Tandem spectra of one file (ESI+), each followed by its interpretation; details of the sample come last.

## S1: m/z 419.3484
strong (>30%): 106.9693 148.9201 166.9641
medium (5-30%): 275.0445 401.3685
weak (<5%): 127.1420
Composition C27H47O3+; not identified further. This scan alone may not settle the call. Much of the strong signal is not assigned to this ion. RT 62.3 min.

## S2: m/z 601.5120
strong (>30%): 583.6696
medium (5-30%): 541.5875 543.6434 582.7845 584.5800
Reads as inorganic or metal-containing ion. RT 63.5 min.

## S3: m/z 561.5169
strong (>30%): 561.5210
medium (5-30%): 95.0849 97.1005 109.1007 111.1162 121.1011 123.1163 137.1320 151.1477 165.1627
Ion formula probably C35H70NaO3+. This ion alone may not settle the call. RT 66.7 min.
Peaks: 95.0849 C7H11+ | 97.1005 C7H13+ | 109.1007 C8H13+ | 111.1162 C8H15+ | 121.1011 C9H13+ | 123.1163 C9H15+ | 137.1320 C10H17+ | 151.1477 C11H19+ | 165.1627 C12H21+ | 561.5210 precursor

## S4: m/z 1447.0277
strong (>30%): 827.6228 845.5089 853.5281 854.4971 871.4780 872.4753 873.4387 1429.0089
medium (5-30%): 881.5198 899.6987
Ion formula probably C79H150NO17P2+. Much of the strong signal is not assigned to this ion. RT 67.0 min.

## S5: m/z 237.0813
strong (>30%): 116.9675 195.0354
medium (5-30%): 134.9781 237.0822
Reads as calcium adduct ion (CaC8H21O3S+). RT 67.5 min.

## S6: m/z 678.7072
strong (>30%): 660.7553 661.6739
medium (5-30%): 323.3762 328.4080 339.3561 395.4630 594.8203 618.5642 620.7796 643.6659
Ion formula probably C45H92NO2+. RT 68.5 min.

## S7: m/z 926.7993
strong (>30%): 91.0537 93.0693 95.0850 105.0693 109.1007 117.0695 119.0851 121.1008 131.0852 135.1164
Ion formula probably C59H106NO6+. RT 70.5 min.

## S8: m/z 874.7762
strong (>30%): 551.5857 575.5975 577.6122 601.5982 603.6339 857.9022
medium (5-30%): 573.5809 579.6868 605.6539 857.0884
Ion formula probably C55H104NO6+. This scan alone may not settle the call. RT 71.2 min.

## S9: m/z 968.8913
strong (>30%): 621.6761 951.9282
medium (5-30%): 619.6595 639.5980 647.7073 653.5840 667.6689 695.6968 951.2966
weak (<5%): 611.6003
Ion formula probably C63H118NO5+. This scan alone may not settle the call. RT 73.5 min.

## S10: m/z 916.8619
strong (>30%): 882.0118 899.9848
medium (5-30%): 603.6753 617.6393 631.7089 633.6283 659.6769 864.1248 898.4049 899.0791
Ion formula probably C59H114NO5+. Much of the strong signal is not assigned to this ion. RT 73.6 min.

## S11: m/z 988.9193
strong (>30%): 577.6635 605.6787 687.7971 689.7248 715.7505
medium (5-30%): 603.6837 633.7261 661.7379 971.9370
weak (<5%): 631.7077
Ion formula probably C63H122NO6+. RT 73.6 min.

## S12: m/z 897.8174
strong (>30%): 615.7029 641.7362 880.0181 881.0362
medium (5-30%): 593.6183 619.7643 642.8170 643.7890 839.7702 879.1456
Ion formula probably C57H110NaO5+. This ion alone may not settle the call. RT 73.8 min.

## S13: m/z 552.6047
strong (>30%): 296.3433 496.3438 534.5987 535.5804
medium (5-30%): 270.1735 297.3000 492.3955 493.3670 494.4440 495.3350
Ion formula probably C37H78NO+. This scan alone may not settle the call. RT 76.4 min.

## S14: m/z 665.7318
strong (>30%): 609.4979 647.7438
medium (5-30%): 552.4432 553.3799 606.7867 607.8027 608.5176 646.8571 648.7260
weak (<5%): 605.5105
Reads as inorganic or metal-containing ion. RT 76.5 min.

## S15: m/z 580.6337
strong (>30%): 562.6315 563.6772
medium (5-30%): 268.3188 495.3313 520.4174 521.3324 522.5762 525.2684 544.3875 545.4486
Ion formula probably C39H82NO+. This scan alone may not settle the call. RT 77.6 min.

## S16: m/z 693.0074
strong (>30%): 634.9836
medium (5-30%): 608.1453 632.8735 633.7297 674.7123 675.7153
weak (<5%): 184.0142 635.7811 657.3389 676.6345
Reads as inorganic or metal-containing ion. RT 78.0 min.

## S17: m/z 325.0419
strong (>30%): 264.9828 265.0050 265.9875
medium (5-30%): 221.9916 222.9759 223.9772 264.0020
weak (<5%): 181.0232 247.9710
Reads as calcium adduct ion (CaC16H15NO2S+). RT 78.8 min.

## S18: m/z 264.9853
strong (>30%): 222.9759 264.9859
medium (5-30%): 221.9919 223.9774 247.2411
Neutral losses: C2H2O to 222.9759. Formula candidates: C4H11O9P2+ (score 0.18, explains 32%). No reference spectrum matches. RT 80.7 min.

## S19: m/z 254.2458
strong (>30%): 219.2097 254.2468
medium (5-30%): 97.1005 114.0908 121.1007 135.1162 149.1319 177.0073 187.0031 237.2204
Likely formula C16H31NO ([M+H]+, ion C16H32NO+). Class: Fatty Acyls. RT 82.4 min.
Peaks: 97.1005 C7H13+ | 114.0908 C6H12NO+ | 121.1007 C9H13+ | 135.1162 C10H15+ | 219.2097 C16H27+ loss of H2O + NH3 | 237.2204 C16H29O+ loss of NH3 | 254.2468 precursor

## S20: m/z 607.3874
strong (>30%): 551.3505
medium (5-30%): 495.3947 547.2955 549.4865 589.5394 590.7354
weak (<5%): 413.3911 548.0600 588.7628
Ion formula probably C38H56O4P+. This scan alone may not settle the call. Much of the strong signal is not assigned to this ion. RT 82.4 min.

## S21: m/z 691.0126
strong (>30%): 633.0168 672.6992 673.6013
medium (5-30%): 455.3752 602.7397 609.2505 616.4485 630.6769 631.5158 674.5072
Reads as inorganic or metal-containing ion. This scan alone may not settle the call. RT 85.1 min.

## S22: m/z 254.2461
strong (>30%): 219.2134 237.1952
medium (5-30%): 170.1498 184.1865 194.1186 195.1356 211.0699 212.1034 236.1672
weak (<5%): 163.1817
Composition C16H32NO+; not identified further. This scan alone may not settle the call. Much of the strong signal is not assigned to this ion. RT 86.6 min.

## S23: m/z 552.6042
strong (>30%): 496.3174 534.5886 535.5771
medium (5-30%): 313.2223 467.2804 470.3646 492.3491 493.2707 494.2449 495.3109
Ion formula probably C37H78NO+. RT 86.7 min.

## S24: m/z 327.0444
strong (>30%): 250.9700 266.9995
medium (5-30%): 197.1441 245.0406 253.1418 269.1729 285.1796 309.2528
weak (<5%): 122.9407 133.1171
Ion formula probably C13H15N2O4S2+. RT 86.7 min.

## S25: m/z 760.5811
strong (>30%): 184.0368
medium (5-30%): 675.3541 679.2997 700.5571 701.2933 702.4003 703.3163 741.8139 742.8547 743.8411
Ion formula probably C42H83NO8P+. RT 87.1 min.
Peaks: 184.0368 C4H11NO5P+

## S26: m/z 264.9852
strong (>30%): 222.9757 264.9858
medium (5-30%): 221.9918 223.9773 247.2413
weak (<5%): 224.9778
Neutral losses: C2H2O to 222.9757. Formula candidates: C4H11O9P2+ (score 0.09, explains 27%). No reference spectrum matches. RT 87.5 min.

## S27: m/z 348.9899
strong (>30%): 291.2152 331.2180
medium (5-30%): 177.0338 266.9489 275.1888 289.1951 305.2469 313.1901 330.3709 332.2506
No confident formula. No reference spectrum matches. RT 87.5 min.

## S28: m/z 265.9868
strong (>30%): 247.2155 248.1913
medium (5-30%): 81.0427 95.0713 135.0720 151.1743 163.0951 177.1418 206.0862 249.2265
Reads as inorganic or metal-containing ion. This scan alone may not settle the call. RT 88.6 min.

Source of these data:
Source: Homo sapiens
Instrument: LTQ Orbitrap Velos
Study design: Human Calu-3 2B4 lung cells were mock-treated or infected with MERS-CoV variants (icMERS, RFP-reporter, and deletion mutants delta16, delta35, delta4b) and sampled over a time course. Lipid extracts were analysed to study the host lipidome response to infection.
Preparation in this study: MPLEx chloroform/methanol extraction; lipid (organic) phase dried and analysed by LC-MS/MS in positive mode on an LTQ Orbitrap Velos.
Sample: time: 18 hours; treatment: MERS-CoV expressing RFP infection; material: Calu-3 2B4 cells; method: lipidomics, positive mode
Data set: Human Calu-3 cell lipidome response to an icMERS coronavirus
